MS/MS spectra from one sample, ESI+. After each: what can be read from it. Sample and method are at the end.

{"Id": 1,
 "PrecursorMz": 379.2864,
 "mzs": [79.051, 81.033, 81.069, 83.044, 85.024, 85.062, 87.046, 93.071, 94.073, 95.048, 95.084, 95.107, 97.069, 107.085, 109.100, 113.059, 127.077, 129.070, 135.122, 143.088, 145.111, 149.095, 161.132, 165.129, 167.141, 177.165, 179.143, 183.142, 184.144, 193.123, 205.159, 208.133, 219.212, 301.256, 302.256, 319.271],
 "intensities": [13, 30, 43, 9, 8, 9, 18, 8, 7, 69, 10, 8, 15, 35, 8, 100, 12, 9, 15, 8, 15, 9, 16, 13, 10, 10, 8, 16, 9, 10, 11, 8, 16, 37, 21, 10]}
Ion formula probably C23H39O4+. This scan alone may not settle the call. It comes off at 6.3 min.
Ranked candidates for C23H38O4 [M+H]+: CC(=CC(=O)OC(CO)CO)CCC1C(C)=CCC2C(C)(C)CCCC12C, p=0.10 | C=C1CCC2C(C)(C)CCCC2(C)C1CCC(C)=CC(=O)OCC(O)CO, p=0.03 | not listed, p=0.87
Annotated peaks: 81.033 = C5H5O+ | 81.069 = C6H9+ | 95.048 = C6H7O+ | 107.085 = C8H11+ | 109.100 = C8H13+ | 113.059 = C6H9O2+ | 129.070 = C10H9+ | 149.095 = C10H13O+ | 161.132 = C12H17+ | 177.165 = C13H21+ | 179.143 = C12H19O+ | 193.123 = C12H17O2+ | 205.159 = C14H21O+ | 219.212 = C16H27+

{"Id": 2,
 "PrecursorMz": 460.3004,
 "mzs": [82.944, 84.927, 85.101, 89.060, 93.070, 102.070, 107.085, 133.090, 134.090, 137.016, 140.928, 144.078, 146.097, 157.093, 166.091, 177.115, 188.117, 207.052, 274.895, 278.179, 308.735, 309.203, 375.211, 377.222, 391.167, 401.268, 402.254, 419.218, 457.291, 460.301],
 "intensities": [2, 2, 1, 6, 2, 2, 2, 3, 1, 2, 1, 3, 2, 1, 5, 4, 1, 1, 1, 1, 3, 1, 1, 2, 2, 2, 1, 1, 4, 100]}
By mass alone: 146.097 C10H12N+, 93.070 C7H9+, 89.060 C4H9O2+, 85.101 C6H13+. Possible markers: 89.060 (polyethylene glycol unit). No confident formula. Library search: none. It comes off at 6.3 min.

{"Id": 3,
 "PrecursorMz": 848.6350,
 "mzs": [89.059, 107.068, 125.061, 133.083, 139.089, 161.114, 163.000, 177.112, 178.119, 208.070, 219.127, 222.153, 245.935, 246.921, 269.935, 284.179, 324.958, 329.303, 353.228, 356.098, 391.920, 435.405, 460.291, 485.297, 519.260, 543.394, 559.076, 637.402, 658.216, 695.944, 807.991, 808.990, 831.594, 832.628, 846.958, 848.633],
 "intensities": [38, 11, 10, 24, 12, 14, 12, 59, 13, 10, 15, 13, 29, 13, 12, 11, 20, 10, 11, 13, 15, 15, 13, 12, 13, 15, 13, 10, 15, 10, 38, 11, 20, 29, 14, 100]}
By mass alone: 125.061 C7H9O2+, 89.059 C4H9O2+. Possible markers: 89.059 (polyethylene glycol unit). No confident formula. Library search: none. It comes off at 6.3 min.

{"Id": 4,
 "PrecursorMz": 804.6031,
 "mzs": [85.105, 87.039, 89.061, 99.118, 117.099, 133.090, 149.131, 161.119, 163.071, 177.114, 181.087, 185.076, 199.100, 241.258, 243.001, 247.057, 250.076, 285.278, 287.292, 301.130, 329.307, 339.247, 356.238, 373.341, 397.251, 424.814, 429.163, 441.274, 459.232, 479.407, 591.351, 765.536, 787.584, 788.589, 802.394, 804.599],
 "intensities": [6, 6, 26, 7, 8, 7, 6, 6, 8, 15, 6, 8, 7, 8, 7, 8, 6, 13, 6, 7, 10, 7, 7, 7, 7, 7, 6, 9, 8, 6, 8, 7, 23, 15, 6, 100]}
Ion formula probably C40H86NO14+. Another ion of the same compound would help confirm this. It comes off at 6.3 min.

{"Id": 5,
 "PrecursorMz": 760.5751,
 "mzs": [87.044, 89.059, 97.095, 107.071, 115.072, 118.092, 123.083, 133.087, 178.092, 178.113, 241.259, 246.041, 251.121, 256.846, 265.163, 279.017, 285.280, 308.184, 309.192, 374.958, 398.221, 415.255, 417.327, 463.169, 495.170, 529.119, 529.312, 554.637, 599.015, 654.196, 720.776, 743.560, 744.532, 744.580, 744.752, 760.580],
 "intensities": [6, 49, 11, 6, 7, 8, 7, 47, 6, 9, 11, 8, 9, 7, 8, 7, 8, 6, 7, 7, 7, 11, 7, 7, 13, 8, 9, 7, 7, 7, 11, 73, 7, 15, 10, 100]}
Ion formula C38H82NO13+; adduct and structure open. This scan alone may not settle the call. It comes off at 6.3 min.

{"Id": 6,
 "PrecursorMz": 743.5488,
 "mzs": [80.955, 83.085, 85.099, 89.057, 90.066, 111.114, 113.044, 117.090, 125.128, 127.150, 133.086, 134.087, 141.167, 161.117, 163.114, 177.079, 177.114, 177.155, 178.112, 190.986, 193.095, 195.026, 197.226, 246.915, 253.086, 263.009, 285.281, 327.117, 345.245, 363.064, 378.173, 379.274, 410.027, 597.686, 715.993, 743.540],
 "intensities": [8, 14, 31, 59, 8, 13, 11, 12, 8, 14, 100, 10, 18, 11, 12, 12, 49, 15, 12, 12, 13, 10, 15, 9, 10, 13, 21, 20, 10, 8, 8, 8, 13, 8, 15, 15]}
Ion formula probably C38H79O13+. Another ion of the same compound would help confirm this. Some main peaks are unassigned, so the spectrum may be mixed. It comes off at 6.3 min.

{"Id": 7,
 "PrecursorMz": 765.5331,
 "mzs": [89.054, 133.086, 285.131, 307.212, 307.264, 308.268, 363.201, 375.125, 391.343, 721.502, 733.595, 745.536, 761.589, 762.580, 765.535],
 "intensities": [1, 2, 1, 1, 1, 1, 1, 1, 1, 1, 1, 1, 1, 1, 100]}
Ion formula probably C38H78NaO13+. Another ion of the same compound would help confirm this. It comes off at 6.4 min.
Annotated peaks: 133.086 = C6H13O3+ | 307.212 = C15H31O6+ | 307.264 = C20H35O2+ | 363.201 = C17H31O8+ | 391.343 = C22H47O5+ | 721.502 = C36H74NaO12+ (loss of C2H4O) | 765.535 = C38H78NaO13+ (precursor)

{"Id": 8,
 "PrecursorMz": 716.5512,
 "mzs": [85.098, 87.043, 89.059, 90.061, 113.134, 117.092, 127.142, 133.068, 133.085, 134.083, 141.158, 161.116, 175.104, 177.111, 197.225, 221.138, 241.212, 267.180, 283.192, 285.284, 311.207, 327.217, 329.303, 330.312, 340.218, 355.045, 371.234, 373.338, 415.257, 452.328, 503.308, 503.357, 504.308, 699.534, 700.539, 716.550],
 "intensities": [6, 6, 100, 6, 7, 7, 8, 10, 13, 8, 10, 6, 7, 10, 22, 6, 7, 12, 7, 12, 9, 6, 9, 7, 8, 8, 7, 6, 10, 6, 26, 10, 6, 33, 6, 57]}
Ion formula probably C36H78NO12+. It comes off at 6.4 min.
Annotated peaks: 87.043 = C4H7O2+ | 89.059 = C4H9O2+ | 117.092 = C6H13O2+ | 133.085 = C6H13O3+ | 161.116 = C8H17O3+ | 177.111 = C8H17O4+ | 197.225 = C14H29+ | 221.138 = C10H21O5+ | 267.180 = C12H27O6+ | 311.207 = C14H31O7+ | 327.217 = C18H31O5+ | 329.303 = C20H41O3+ | 503.308 = C22H47O12+ | 716.550 = C36H78NO12+ (precursor)

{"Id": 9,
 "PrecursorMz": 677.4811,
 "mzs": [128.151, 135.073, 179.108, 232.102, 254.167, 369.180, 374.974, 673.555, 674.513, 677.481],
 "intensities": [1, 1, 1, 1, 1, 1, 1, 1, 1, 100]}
Ion formula probably C34H70NaO11+. Another ion of the same compound would help confirm this. It comes off at 6.4 min.

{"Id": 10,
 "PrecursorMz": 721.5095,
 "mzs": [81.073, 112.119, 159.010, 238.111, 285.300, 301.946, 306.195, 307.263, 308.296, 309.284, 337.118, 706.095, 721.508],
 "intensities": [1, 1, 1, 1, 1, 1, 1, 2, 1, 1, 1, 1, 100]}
Ion formula probably C36H74NaO12+. Another ion of the same compound would help confirm this. It comes off at 6.4 min.

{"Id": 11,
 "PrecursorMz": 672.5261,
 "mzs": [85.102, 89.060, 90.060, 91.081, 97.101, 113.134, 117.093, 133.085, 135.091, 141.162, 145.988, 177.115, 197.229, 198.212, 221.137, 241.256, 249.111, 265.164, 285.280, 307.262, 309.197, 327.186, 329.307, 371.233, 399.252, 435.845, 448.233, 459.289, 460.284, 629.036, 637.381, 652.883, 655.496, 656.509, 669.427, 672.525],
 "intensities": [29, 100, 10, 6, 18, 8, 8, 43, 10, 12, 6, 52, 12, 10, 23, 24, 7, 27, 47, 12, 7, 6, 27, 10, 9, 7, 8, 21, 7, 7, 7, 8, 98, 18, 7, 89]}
Ion formula probably C34H74NO11+. Class: Organooxygen compounds. It comes off at 6.4 min.
Annotated peaks: 89.060 = C4H9O2+ | 97.101 = C7H13+ | 133.085 = C6H13O3+ | 177.115 = C11H15NO+• | 221.137 = C10H21O5+ | 249.111 = C14H17O4+ | 265.164 = C12H25O6+ | 285.280 = C18H37O2+ | 307.262 = C20H35O2+ | 655.496 = C34H71O11+ (loss of NH3) | 672.525 = C34H74NO11+ (precursor)

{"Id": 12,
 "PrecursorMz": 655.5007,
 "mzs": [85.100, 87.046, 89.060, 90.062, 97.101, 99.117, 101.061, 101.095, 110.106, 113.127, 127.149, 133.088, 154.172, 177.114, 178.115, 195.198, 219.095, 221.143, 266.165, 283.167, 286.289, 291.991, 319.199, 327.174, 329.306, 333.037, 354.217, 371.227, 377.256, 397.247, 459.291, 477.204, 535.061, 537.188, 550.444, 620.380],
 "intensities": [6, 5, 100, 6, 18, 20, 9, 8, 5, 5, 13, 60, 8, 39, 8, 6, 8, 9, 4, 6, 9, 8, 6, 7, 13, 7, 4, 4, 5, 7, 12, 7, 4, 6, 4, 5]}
Ion formula probably C34H71O11+. Class: Organooxygen compounds. It comes off at 6.4 min.
Ranked candidates for C34H70O11 [M+H]+: CCCCCCCCCCCCCCOCCOCCOCCOCCOCCOCCOCCOCCOCCOCCO, p=0.32 | not listed, p=0.68
Annotated peaks: 85.100 = C6H13+ | 89.060 = C4H9O2+ | 97.101 = C7H13+ | 99.117 = C7H15+ | 101.061 = C5H9O2+ | 101.095 = C6H13O+ | 127.149 = C9H19+ | 329.306 = C20H41O3+

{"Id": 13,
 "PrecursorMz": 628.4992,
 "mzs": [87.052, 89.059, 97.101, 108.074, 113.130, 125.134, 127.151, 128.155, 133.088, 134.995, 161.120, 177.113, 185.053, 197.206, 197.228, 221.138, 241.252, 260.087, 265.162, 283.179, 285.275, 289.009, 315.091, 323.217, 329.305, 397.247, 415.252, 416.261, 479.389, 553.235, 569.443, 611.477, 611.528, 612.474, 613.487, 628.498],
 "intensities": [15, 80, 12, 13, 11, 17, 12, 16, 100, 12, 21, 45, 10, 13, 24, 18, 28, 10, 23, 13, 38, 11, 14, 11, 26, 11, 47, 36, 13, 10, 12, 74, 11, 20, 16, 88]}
Ion formula C32H70NO10+; adduct and structure open. This scan alone may not settle the call. It comes off at 6.4 min.

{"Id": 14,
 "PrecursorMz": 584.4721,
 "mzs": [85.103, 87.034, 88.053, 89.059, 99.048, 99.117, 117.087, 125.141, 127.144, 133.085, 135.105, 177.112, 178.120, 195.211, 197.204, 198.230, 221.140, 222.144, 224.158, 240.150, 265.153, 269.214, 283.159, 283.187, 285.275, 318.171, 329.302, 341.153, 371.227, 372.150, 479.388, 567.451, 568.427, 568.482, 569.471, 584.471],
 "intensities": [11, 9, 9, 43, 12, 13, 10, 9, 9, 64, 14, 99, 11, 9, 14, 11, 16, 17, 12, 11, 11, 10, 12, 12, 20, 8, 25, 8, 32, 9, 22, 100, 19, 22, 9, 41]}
Ion formula probably C30H66NO9+. This scan alone may not settle the call. It comes off at 6.4 min.

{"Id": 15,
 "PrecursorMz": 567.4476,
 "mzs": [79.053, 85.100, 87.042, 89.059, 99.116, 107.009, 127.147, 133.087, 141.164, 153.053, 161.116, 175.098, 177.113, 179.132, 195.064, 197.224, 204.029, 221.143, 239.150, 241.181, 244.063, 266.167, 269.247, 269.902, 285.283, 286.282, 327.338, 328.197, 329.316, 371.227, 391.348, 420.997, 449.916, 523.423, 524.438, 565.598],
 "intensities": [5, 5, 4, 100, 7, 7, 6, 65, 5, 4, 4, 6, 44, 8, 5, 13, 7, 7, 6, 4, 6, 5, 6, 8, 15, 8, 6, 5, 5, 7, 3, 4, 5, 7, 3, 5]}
Likely formula C30H62O9 ([M+H]+, ion C30H63O9+). Class: Organooxygen compounds. It comes off at 6.4 min.
Ranked candidates for C30H62O9 [M+H]+: CCCCCCCCCCCCCCOCCOCCOCCOCCOCCOCCOCCOCCO, p=0.49 | not listed, p=0.51
Annotated peaks: 89.059 = C4H9O2+ | 99.116 = C7H15+ | 127.147 = C9H19+ | 133.087 = C6H13O3+ | 141.164 = C10H21+ | 177.113 = C8H17O4+ | 195.064 = C10H11O4+ | 239.150 = C10H23O6+ | 241.181 = C14H25O3+ | 269.247 = C17H33O2+ | 371.227 = C16H35O9+ | 523.423 = C28H59O8+ (loss of C2H4O)

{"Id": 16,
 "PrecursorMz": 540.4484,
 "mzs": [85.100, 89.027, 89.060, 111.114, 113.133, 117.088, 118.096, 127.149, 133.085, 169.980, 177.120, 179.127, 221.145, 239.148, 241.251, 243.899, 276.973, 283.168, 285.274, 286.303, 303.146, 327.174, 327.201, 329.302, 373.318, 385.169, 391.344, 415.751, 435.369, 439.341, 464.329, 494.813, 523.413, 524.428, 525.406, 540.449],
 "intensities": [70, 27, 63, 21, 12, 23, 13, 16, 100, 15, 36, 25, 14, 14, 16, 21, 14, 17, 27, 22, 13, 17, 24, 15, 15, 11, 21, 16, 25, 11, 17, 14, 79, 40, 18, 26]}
Ion formula probably C28H62NO8+. This scan alone may not settle the call. It comes off at 6.5 min.
